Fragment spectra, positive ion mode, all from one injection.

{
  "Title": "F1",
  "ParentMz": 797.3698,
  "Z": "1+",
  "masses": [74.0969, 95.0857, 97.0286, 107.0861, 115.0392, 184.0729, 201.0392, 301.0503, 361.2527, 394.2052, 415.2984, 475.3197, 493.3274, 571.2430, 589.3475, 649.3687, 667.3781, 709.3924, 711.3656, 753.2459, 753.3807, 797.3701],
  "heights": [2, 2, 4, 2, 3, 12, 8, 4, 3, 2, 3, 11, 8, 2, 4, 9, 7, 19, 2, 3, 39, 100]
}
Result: Neutral losses: CO2 to 753.3807. Small ions: 115.0392 C5H7O3+, 107.0861 C8H11+, 97.0286 C5H5O2+, 95.0857 C7H11+, 74.0969 C4H12N+. RT 7.6 min.

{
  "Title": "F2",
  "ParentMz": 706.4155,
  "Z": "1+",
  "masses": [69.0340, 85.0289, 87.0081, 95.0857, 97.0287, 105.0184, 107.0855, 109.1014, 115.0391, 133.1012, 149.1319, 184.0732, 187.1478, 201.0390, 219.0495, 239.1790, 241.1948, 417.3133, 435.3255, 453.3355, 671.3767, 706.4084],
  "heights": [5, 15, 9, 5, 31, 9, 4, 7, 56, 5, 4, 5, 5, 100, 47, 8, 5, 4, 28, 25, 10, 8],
  "ann": ["C4H5O+", "C4H5O2+", "C3H3O3+", "C7H11+", "C5H5O2+", "C3H5O4+", "C8H11+", "C8H13+", "C5H7O3+", "C10H13+", "C11H17+", "", "", "", "C8H11O7+", "C18H23+", "C18H25+", "", "C30H43O2+", "C30H45O3+", "C38H55O10+ (loss of H2O + NH3)", "C38H60NO11+ precursor"]
}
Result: Ion formula probably C38H60NO11+. Confidence 0.57. RT 7.9 min.

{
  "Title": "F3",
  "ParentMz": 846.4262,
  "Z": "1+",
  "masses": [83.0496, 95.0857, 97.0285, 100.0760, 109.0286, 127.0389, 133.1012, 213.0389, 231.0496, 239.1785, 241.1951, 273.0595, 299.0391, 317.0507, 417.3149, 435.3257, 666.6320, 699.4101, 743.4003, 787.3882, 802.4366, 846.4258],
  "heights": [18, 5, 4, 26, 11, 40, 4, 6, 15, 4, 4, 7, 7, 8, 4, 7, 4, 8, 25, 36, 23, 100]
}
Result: Neutral losses: CO2 to 802.4366. Small ions: 133.1012 C10H13+, 109.0286 C6H5O2+, 100.0760 C5H10NO+, 97.0285 C5H5O2+, 95.0857 C7H11+, 83.0496 C5H7O+. RT 7.5 min.

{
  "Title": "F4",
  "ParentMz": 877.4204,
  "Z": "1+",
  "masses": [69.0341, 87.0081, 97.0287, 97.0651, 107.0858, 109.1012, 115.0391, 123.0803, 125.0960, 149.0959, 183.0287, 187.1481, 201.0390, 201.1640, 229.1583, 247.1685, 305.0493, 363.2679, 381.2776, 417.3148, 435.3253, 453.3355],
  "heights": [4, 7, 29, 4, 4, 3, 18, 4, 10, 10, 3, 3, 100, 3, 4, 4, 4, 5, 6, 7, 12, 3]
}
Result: Small ions: 115.0391 C5H7O3+, 97.0287 C5H5O2+, 87.0081 C3H3O3+. RT 7.9 min.

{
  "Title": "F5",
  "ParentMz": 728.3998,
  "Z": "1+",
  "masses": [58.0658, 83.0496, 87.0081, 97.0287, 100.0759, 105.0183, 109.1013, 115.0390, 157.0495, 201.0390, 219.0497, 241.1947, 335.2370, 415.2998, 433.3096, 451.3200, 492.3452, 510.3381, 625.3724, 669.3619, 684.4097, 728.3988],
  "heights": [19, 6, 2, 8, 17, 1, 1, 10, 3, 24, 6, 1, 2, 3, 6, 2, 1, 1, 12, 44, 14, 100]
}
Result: Neutral losses: CO2 to 684.4097. Tentative formulas, best first: C40H58NO11+ 0.74. Top candidate: [M+H]+ of C40H57NO11. Under C40H58NO11+: main product ions: 684.4097 C39H58NO9+, 669.3619 C38H53O10+, 625.3724 C37H53O8+, 451.3200 C30H43O3+, 433.3096 C30H41O2+, 415.2998 C30H39O+, 219.0497 C8H11O7+, 157.0495 C7H9O4+, 115.0390 C5H7O3+, 100.0759 C5H10NO+, 97.0287 C5H5O2+, 83.0496 C5H7O+, 58.0658 C3H8N+. RT 7.8 min.

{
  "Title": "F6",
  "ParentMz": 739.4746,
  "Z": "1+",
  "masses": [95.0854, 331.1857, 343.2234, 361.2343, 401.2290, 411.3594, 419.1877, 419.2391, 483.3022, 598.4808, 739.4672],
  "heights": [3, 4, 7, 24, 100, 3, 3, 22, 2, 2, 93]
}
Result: Tentative formulas, best first: C39H67N2O11+ 0.12. RT 8.4 min.

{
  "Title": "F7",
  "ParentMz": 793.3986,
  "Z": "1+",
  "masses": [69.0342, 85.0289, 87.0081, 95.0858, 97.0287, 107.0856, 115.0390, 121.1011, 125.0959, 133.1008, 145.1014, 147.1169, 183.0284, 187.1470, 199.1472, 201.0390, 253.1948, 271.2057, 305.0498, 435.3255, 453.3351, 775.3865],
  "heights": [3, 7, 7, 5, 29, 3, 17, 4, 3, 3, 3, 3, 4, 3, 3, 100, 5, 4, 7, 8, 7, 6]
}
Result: Small ions: 115.0390 C5H7O3+, 97.0287 C5H5O2+, 95.0858 C7H11+, 87.0081 C3H3O3+, 85.0289 C4H5O2+. RT 7.6 min.

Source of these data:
Sample origin: Actaea racemosa
Instrument: Orbitrap Fusion
Setting: botanical garden, adult live plants
Material: flower
Study: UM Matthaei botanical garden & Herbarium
Tags: Plant peptides
